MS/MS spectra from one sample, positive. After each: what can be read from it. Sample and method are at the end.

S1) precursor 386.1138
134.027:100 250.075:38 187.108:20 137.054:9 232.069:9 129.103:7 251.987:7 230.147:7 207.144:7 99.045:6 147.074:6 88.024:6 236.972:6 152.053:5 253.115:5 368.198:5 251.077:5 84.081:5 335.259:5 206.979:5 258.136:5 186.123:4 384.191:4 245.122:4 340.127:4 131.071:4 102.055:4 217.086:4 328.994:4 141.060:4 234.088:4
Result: [M+H]+ of C14H19N5O6S, probably NC(CCSCC1OC(n2cnc3c(O)ncnc32)C(O)C1O)C(=O)O. Estimated probability 0.80. Retention 1.0 min.
Annotated peaks: 84.081 = C5H10N+; 102.055 = C4H8NO2+ (piece *CCC(N)C(=O)O); 129.103 = C6H13N2O+; 131.071 = C6H11O3+; 134.027 = C4H8NO2S+ (piece *SCCC(N)C(=O)O); 152.053 = C8H10NS+; 187.108 = C8H15N2O3+; 234.088 = C11H12N3O3+; 250.075 = C9H16NO5S+ (piece *C1OC(CSCCC(N)C(=O)O)C(O)C1O); 258.136 = C13H16N5O+; 340.127 = C13H18N5O6+ (CH2S lost)
Chance of each structure for C14H19N5O6S [M+H]+: NC(CCSCC1OC(n2cnc3c(O)ncnc32)C(O)C1O)C(=O)O: 0.80; none of these: 0.20

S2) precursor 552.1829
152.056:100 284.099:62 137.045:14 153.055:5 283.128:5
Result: Formula candidates: C24H30N3O12+, score 0.22. Retention 1.1 min.

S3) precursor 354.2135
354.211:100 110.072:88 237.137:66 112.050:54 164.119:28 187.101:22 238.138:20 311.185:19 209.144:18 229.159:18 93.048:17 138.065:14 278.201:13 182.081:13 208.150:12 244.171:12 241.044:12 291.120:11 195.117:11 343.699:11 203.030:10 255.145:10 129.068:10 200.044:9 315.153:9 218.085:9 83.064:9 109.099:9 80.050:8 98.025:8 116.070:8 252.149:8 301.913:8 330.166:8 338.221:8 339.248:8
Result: By mass alone: 116.070 C5H10NO2+, 110.072 C5H8N3+, 80.050 C5H6N+. Retention 1.3 min.

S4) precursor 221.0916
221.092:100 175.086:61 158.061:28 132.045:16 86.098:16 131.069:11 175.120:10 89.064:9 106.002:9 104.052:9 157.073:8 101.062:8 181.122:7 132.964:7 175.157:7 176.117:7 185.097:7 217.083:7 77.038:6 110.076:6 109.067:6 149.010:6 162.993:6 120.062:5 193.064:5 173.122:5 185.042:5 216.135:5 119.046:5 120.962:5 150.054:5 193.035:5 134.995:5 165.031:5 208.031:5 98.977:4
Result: C11H13N2O3+; most likely C11H12N2O3 as [M+H]+. No structure assigned. Retention 1.5 min.

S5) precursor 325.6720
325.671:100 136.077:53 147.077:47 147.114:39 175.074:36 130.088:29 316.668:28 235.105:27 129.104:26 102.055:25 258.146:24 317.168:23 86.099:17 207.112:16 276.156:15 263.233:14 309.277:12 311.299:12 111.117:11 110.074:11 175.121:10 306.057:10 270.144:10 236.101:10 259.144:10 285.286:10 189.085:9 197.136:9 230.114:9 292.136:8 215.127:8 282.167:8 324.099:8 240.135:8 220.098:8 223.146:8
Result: By mass alone: 111.117 C8H15+, 102.055 C4H8NO2+. Retention 1.6 min.

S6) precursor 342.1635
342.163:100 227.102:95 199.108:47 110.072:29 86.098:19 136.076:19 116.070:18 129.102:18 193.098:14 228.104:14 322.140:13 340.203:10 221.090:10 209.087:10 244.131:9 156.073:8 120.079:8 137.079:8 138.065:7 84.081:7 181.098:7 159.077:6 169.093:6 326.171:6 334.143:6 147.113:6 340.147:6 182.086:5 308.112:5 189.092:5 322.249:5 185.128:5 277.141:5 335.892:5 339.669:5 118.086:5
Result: By mass alone: 147.113 C6H15N2O2+, 136.076 C8H10NO+, 116.070 C5H10NO2+, 84.081 C5H10N+. Retention 1.7 min.

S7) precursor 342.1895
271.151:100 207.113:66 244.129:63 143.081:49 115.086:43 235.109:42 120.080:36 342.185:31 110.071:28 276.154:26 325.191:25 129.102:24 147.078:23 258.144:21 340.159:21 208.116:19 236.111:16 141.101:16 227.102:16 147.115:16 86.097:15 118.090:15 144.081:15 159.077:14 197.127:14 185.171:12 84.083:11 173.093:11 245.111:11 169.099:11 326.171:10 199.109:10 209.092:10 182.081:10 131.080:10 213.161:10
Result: By mass alone: 144.081 C10H10N+, 120.080 C8H10N+, 115.086 C5H11N2O+, 110.071 C5H8N3+, 86.097 C5H12N+. Retention 1.7 min.

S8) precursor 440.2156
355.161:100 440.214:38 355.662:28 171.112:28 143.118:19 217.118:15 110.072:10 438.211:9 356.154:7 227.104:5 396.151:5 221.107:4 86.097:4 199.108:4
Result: By mass alone: 143.118 C7H15N2O+, 110.072 C5H8N3+. Retention 1.9 min.

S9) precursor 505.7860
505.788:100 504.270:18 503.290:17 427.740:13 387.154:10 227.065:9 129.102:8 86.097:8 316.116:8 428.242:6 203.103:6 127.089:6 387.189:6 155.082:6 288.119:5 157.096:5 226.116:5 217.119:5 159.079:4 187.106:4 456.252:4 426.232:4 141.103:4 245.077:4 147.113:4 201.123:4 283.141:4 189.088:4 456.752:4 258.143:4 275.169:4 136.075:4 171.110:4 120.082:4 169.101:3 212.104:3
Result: Mass differences fit C6H6 to 427.740. By mass alone: 169.101 C13H13+, 147.113 C6H15N2O2+, 141.103 C7H13N2O+, 120.082 C8H10N+, 86.097 C5H12N+. Retention 2.1 min.

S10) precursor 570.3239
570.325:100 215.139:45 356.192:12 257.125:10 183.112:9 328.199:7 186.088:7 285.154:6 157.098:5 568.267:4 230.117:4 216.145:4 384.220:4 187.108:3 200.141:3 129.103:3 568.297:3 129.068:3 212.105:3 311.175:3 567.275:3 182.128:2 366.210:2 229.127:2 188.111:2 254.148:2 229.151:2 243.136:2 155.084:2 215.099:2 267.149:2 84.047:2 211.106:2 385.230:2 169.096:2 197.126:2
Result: Best ion formula, uncertain: C25H44N7O8+. Estimated probability 0.75. Retention 2.2 min.
Annotated peaks: 129.103 = C6H13N2O+; 157.098 = C7H13N2O2+; 182.128 = C9H16N3O+; 183.112 = C9H15N2O2+; 186.088 = C7H12N3O3+; 187.108 = C8H15N2O3+; 215.099 = C4H15N4O6+; 215.139 = C10H19N2O3+; 230.117 = C14H16NO2+; 243.136 = C12H15N6+; 257.125 = C10H17N4O4+; 267.149 = C17H19N2O+; 285.154 = C11H25O8+; 311.175 = C19H23N2O2+; 328.199 = C14H26N5O4+; 356.192 = C15H26N5O5+; 366.210 = C12H28N7O6+; 384.220 = C12H30N7O7+; 385.230 = C14H33N4O8+; 570.325 = precursor

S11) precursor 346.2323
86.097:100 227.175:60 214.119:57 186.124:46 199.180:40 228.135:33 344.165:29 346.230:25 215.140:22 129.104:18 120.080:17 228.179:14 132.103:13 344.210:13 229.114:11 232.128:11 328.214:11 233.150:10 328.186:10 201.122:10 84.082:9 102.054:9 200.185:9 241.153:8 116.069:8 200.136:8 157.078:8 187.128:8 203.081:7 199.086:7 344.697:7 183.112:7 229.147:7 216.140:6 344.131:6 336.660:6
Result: C16H32N3O5+; most likely C16H31N3O5 as [M+H]+. No structure assigned. Estimated probability 0.89. Retention 2.2 min.
Annotated peaks: 84.082 = C5H10N+; 86.097 = C5H12N+; 132.103 = C6H14NO2+; 183.112 = C9H15N2O2+; 186.124 = C8H16N3O2+; 199.180 = C11H23N2O+; 214.119 = C9H16N3O3+; 215.140 = C10H19N2O3+; 227.175 = C12H23N2O2+; 228.135 = C10H18N3O3+; 233.150 = C10H21N2O4+; 346.230 = precursor

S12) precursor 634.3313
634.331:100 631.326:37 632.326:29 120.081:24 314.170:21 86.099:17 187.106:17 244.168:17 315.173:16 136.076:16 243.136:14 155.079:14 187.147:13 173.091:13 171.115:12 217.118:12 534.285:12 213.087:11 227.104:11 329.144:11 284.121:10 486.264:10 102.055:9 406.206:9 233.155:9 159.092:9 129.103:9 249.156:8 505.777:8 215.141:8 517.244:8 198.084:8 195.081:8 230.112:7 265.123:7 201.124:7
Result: By mass alone: 159.092 C10H11N2+, 136.076 C8H10NO+, 120.081 C8H10N+, 102.055 C4H8NO2+. Retention 2.9 min.

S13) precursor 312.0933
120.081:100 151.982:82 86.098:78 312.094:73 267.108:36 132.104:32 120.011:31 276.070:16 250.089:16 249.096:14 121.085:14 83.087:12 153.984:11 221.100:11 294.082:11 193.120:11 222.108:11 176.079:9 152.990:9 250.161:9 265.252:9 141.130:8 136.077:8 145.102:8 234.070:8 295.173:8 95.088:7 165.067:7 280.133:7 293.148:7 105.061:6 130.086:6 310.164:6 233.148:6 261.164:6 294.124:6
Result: Mass differences fit H2O to 294.082. Retention 2.9 min.

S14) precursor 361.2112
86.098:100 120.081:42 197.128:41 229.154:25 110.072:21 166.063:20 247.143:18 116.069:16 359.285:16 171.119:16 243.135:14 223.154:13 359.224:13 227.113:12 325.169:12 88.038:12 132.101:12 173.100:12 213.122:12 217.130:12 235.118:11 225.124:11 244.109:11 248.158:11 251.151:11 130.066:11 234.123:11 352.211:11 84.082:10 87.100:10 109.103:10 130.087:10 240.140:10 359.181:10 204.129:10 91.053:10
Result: By mass alone: 130.087 C6H12NO2+, 120.081 C8H10N+, 84.082 C5H10N+. Retention 2.9 min.

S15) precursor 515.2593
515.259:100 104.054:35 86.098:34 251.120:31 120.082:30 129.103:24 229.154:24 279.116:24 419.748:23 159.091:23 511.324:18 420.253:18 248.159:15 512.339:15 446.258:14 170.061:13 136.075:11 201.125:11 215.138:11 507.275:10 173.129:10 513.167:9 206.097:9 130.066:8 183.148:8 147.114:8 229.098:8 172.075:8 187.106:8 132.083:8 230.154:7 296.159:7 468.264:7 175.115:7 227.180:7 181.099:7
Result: By mass alone: 173.129 C8H17N2O2+, 159.091 C10H11N2+, 129.103 C6H13N2O+, 120.082 C8H10N+. Retention 3.0 min.

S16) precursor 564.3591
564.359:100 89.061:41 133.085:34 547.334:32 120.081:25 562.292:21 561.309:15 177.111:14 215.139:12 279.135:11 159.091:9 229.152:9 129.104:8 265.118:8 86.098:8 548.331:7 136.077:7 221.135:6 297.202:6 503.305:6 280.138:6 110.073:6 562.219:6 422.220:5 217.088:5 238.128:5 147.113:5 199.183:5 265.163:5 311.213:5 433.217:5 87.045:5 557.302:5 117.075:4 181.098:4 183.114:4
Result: The ion is C24H54NO13+. Retention 3.0 min.

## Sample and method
Source: Mus musculus
Acquired on: maXis
Study design: Fecal metabolomics of mice on high-fat or normal chow diet across NAFLD, NASH and HCC models, including knockouts of immune genes (Iga, Cd8a, Rag1) and antibiotic treatment. The design compares immune-deficient mice with wild-type controls and diets.
Preparation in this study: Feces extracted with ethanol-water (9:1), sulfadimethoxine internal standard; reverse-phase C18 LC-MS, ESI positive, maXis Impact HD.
Treatment: high-fat diet
Genotype: wild type
Time: 11 months
Extract: ethanol-water (9:1)
Antibiotics: none
Material: feces
Health: NASH, obesity, HCC
Method: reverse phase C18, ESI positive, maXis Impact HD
Strain: C57Bl/6
Study: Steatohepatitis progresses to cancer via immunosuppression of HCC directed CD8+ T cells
